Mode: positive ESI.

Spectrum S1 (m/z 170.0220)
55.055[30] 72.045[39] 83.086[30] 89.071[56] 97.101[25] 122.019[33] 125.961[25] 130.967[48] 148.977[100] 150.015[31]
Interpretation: Losses from the precursor: HF to 150.015, CH4S to 122.019, H3PO4 to 72.045. By mass alone: 72.045 C3H6NO+. RT = 61 s

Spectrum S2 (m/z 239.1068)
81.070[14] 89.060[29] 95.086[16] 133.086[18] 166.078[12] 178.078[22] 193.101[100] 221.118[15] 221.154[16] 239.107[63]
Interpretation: Ion C16H15O2+, likely [M+H]+ of C16H14O2; structure open. Estimated probability 0.75. RT = 73 s.
Possible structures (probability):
Cicloprofen, CC(C(=O)O)c1ccc2c(c1)Cc1ccccc1-2 as [M+H]+, p=13%
2-[4-[hydroxy(phenyl)methyl]phenyl]propanoic acid, CC(C(=O)O)c1ccc(C(O)c2ccccc2)cc1 as [M+H-H2O]+, p=5%
none of these, p=82%
Annotated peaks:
239.107 = C16H15O2+ (precursor)
193.101 = C15H13+ (CH2O2 lost)
178.078 = C14H10+•
166.078 = C13H10+•
81.070 = C6H9+

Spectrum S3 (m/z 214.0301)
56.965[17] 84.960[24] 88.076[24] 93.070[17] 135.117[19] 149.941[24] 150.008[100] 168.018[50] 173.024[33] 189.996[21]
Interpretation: No confident match or formula. RT = 130 s

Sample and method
Acquired on: Q Exactive
Run type: blank
Method: C18 positive ESI, Q Exactive
Title: Amerindians UrbanizationGradient
